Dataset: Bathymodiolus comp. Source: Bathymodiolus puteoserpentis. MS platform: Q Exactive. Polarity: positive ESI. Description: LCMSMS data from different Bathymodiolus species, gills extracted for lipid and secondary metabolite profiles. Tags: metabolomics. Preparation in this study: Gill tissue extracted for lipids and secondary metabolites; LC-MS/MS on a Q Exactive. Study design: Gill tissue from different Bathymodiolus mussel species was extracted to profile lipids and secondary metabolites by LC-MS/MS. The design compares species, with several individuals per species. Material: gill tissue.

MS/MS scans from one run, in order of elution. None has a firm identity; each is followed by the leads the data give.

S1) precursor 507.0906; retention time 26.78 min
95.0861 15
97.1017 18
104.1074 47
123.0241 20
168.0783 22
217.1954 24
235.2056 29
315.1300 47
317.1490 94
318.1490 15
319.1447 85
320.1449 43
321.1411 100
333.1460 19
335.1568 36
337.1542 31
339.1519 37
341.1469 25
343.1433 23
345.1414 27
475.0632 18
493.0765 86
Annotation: Low-mass fragments fit 104.1074 C5H14NO+, 97.1017 C7H13+, 95.0861 C7H11+. Often a marker: 104.1074 (choline); isomers are possible. No formula scored well. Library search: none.

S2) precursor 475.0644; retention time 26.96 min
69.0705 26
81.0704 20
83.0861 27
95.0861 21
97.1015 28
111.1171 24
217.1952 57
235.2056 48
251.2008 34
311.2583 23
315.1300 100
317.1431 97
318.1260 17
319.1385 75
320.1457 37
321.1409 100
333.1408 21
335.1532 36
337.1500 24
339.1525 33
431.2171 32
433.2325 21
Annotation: Low-mass fragments fit 111.1171 C8H15+, 97.1015 C7H13+, 95.0861 C7H11+, 83.0861 C6H11+, 81.0704 C6H9+, 69.0705 C5H9+. No formula scored well. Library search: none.

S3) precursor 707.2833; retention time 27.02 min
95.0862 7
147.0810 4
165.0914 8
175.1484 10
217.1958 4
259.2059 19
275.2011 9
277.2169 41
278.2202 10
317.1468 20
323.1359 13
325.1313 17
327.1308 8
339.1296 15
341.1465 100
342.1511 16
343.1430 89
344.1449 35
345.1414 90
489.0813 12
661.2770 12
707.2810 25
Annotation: Low-mass fragments fit 95.0862 C7H11+. Formula candidates: C37H43N2O12+, score 0.13. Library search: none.

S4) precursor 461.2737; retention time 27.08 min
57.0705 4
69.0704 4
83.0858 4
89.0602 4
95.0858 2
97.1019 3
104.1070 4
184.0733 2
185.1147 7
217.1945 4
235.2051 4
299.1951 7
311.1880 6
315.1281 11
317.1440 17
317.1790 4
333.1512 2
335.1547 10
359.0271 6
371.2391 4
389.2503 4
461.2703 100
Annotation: Low-mass fragments fit 104.1070 C5H14NO+, 97.1019 C7H13+, 95.0858 C7H11+, 89.0602 C4H9O2+, 83.0858 C6H11+, 69.0704 C5H9+, 57.0705 C4H9+. Often a marker: 104.1070 (choline), 89.0602 (polyethylene glycol unit); isomers are possible. No formula scored well. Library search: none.

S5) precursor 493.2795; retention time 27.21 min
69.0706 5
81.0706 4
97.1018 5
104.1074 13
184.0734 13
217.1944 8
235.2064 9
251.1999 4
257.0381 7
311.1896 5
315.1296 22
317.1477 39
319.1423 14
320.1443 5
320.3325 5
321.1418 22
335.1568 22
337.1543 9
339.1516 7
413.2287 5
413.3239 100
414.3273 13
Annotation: Mass differences fit SO3 to 413.3239. Low-mass fragments fit 104.1074 C5H14NO+, 97.1018 C7H13+. No formula scored well. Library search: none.

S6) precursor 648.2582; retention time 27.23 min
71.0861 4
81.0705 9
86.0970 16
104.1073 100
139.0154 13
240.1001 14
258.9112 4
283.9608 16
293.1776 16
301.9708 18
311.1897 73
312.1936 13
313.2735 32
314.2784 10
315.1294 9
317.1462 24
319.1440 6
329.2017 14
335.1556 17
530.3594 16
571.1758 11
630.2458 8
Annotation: Low-mass fragments fit 104.1073 C5H14NO+, 86.0970 C5H12N+, 81.0705 C6H9+. Often a marker: 104.1073 (choline); isomers are possible. No formula scored well. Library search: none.

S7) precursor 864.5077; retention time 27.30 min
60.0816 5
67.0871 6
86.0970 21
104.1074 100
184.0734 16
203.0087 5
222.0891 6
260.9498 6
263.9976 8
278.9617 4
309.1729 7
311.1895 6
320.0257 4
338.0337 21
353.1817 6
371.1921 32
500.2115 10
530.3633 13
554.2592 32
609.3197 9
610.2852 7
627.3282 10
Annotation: Low-mass fragments fit 104.1074 C5H14NO+, 86.0970 C5H12N+. Often a marker: 104.1074 (choline); isomers are possible. No formula scored well. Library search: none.

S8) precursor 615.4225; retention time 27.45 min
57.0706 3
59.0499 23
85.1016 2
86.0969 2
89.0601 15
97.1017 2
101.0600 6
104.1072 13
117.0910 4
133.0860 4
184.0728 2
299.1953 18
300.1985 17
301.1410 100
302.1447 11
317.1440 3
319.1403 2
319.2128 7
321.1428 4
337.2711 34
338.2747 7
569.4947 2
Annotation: Low-mass fragments fit 104.1072 C5H14NO+, 101.0600 C5H9O2+, 89.0601 C4H9O2+, 59.0499 C3H7O+. No formula scored well. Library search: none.

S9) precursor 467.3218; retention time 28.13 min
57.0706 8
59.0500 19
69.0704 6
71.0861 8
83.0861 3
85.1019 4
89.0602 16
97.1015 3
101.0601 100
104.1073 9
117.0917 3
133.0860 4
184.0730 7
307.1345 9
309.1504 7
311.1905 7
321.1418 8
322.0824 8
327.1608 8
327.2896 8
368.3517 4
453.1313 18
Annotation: Likely formula C23H46O9 ([M+H]+, ion C23H47O9+). A better scan would help confirm this. Confidence 0.90.
Chance of each structure for C23H46O9 [M+H]+: 0.09 CC(=O)OC(C)COC(C)COC(C)COC(C)COC(C)COC(C)COC(C)CO (in silico); 0.03 CC(=O)OCC(C)OCC(C)OCC(C)OCC(C)OCC(C)OCC(C)OCC(C)O (in silico); 0.88 not listed
Fragment ions: 327.2896 C20H39O3+ (C3H8O6 lost); 101.0601 C5H9O2+; 89.0602 C4H9O2+; 71.0861 C5H11+; 69.0704 C5H9+; 59.0500 C3H7O+; 57.0706 C4H9+

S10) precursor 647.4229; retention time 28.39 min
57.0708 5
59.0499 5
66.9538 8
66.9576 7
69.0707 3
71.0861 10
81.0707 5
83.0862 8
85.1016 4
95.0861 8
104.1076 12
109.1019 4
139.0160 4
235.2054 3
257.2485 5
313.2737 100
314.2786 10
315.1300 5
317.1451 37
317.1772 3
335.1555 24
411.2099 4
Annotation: Low-mass fragments fit 104.1076 C5H14NO+, 95.0861 C7H11+, 83.0862 C6H11+, 71.0861 C5H11+. No formula scored well. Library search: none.

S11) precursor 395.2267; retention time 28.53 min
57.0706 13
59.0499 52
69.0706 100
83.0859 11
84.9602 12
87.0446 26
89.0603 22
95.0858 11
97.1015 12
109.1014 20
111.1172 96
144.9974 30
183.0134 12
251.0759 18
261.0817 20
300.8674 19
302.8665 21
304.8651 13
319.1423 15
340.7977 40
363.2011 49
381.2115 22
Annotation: Mass differences fit CH4O to 363.2011. Low-mass fragments fit 111.1172 C8H15+, 109.1014 C8H13+, 97.1015 C7H13+, 95.0858 C7H11+, 89.0603 C4H9O2+, 87.0446 C4H7O2+, 83.0859 C6H11+, 69.0706 C5H9+, 59.0499 C3H7O+, 57.0706 C4H9+. Often a marker: 89.0603 (polyethylene glycol unit); isomers are possible. No formula scored well. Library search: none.

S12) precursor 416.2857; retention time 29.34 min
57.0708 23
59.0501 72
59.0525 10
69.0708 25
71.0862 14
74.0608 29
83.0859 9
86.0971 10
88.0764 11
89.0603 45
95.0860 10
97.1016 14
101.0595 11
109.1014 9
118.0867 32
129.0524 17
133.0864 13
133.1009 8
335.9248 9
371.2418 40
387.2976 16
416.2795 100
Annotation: Low-mass fragments fit 133.0864 C6H13O3+, 118.0867 C5H12NO2+, 109.1014 C8H13+, 97.1016 C7H13+, 95.0860 C7H11+, 89.0603 C4H9O2+, 88.0764 C4H10NO+, 86.0971 C5H12N+, 83.0859 C6H11+, 74.0608 C3H8NO+, 71.0862 C5H11+. Often a marker: 133.0864 (polyethylene glycol unit), 89.0603 (polyethylene glycol unit); isomers are possible. No formula scored well. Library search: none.

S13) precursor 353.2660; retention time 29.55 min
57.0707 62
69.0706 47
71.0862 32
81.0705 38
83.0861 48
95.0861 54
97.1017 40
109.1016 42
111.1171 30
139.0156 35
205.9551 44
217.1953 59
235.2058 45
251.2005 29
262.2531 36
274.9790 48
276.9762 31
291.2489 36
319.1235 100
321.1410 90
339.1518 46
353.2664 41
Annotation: Low-mass fragments fit 111.1171 C8H15+, 109.1016 C8H13+, 97.1017 C7H13+, 95.0861 C7H11+, 83.0861 C6H11+, 81.0705 C6H9+, 71.0862 C5H11+, 69.0706 C5H9+, 57.0707 C4H9+. No formula scored well. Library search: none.

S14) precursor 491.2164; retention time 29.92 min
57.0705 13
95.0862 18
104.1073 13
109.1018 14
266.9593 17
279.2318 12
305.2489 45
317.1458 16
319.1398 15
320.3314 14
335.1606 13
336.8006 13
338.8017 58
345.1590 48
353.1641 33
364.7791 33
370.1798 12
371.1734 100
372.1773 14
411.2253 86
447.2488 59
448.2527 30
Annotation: Mass differences fit C6H10O4 to 345.1590. Low-mass fragments fit 109.1018 C8H13+, 104.1073 C5H14NO+, 95.0862 C7H11+, 57.0705 C4H9+. No formula scored well. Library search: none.

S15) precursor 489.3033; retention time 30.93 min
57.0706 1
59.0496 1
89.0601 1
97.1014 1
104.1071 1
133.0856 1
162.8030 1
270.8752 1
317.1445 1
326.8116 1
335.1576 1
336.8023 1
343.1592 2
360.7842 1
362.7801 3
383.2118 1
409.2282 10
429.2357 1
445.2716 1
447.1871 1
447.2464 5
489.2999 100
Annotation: Low-mass fragments fit 104.1071 C5H14NO+, 97.1014 C7H13+, 89.0601 C4H9O2+, 59.0496 C3H7O+, 57.0706 C4H9+. No formula scored well. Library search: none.

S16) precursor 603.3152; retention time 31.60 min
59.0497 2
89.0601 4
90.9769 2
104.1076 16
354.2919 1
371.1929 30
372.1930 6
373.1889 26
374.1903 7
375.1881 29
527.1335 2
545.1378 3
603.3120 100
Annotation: Low-mass fragments fit 104.1076 C5H14NO+, 89.0601 C4H9O2+, 59.0497 C3H7O+. Often a marker: 104.1076 (choline); isomers are possible. No formula scored well. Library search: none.

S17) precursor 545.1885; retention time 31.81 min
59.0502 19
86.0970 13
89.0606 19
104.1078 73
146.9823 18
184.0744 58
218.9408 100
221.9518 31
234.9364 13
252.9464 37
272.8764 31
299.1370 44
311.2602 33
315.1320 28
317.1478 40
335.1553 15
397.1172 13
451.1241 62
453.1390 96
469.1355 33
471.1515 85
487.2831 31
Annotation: Low-mass fragments fit 104.1078 C5H14NO+, 89.0606 C4H9O2+, 86.0970 C5H12N+. Often a marker: 104.1078 (choline), 89.0606 (polyethylene glycol unit); isomers are possible. No formula scored well. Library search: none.

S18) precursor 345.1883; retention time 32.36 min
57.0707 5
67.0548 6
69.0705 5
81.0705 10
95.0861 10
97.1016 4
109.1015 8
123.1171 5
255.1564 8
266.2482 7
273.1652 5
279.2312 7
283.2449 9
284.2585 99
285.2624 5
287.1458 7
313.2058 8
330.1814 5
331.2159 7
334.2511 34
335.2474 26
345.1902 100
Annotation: Low-mass fragments fit 109.1015 C8H13+, 95.0861 C7H11+, 81.0705 C6H9+, 67.0548 C5H7+. No formula scored well. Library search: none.

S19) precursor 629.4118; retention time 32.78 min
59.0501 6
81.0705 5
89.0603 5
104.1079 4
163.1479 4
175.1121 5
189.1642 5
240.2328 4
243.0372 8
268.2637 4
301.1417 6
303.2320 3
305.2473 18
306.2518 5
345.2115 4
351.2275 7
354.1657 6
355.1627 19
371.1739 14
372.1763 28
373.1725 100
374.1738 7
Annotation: Low-mass fragments fit 89.0603 C4H9O2+, 81.0705 C6H9+. No formula scored well. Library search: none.

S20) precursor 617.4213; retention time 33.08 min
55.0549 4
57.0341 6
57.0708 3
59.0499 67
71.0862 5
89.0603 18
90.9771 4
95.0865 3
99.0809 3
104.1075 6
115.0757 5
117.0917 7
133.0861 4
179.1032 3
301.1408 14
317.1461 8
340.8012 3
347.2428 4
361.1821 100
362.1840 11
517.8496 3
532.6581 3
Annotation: Low-mass fragments fit 117.0917 C6H13O2+, 104.1075 C5H14NO+, 89.0603 C4H9O2+, 59.0499 C3H7O+, 57.0341 C3H5O+. Often a marker: 89.0603 (polyethylene glycol unit); isomers are possible. No formula scored well. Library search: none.

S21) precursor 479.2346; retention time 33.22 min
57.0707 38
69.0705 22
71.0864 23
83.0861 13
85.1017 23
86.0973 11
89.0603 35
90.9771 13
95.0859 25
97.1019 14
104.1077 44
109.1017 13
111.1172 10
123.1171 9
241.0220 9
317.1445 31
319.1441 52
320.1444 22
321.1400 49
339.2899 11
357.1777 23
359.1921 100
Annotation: Low-mass fragments fit 123.1171 C9H15+, 111.1172 C8H15+, 109.1017 C8H13+, 104.1077 C5H14NO+, 97.1019 C7H13+, 95.0859 C7H11+, 89.0603 C4H9O2+, 86.0973 C5H12N+, 85.1017 C6H13+, 83.0861 C6H11+, 69.0705 C5H9+, 57.0707 C4H9+. Often a marker: 104.1077 (choline), 89.0603 (polyethylene glycol unit); isomers are possible. No formula scored well. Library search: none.

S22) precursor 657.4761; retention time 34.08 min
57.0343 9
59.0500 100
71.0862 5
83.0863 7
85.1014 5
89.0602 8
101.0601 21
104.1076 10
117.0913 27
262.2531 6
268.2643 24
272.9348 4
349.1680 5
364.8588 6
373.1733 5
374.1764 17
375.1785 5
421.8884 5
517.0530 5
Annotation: [M+H]+ of C33H68O12, probably PPG (11), CC(O)COC(C)COC(C)COC(C)COC(C)COC(C)COC(C)COC(C)COC(C)COC(C)COC(C)CO. Class: Organooxygen compounds. Confidence 0.87.
Chance of each structure for C33H68O12 [M+H]+: 0.87 PPG (11), CC(O)COC(C)COC(C)COC(C)COC(C)COC(C)COC(C)COC(C)COC(C)COC(C)COC(C)CO; 0.13 not listed
Fragment ions: 117.0913 C6H13O2+; 101.0601 C5H9O2+; 89.0602 C4H9O2+ (piece *COC(C)CO); 85.1014 C6H13+; 83.0863 C6H11+; 71.0862 C5H11+; 59.0500 C3H7O+; 57.0343 C3H5O+
